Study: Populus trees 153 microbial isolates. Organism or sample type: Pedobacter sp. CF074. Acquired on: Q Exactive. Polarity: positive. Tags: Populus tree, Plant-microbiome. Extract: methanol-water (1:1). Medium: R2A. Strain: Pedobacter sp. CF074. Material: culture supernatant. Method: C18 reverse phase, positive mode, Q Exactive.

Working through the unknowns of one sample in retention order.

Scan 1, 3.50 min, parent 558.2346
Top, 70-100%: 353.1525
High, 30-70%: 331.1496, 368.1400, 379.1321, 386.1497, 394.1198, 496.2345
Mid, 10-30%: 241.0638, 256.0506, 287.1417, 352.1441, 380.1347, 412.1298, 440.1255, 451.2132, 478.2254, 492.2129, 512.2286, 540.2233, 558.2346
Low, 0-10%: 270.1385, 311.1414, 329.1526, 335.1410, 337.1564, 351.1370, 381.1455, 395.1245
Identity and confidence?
Neutral losses: H2O to 540.2233, CH2O2 to 512.2286. Formula: undetermined. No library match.

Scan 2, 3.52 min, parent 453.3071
Top, 70-100%: 223.1443 [C12H19N2O2+]
High, 30-70%: 195.1493 [C11H19N2O+]
Mid, 10-30%: 167.1544 [C10H19N2+], 322.2128 [C17H28N3O3+ loss of C6H13NO2]
Low, 0-10%: 196.1528, 197.1648, 224.1478, 225.1602, 293.1615 [C14H21N4O3+ loss of C9H20O2], 453.3084 [C23H41N4O5+ (precursor)]
Best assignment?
Ion C23H41N4O5+, likely [M+H]+ of C23H40N4O5; structure open.

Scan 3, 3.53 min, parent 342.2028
Top, 70-100%: 211.1079 [C10H15N2O3+ loss of C6H13NO2]
High, 30-70%: 183.1493 [C10H19N2O+ loss of C6H9NO4]
Mid, 10-30%: 132.1020 [C6H14NO2+], 141.1023 [C7H13N2O+], 211.1442 [C11H19N2O2+ loss of C5H9NO3]
Low, 0-10%: 118.0863 [C5H12NO2+], 169.0973 [C8H13N2O2+ loss of C8H15NO3], 197.1286 [C10H17N2O2+ loss of C6H11NO3], 212.1114, 245.1865 [C12H25N2O3+ loss of C4H3NO2]
Best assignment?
Tentative composition C16H28N3O5+. A better scan would help confirm this.
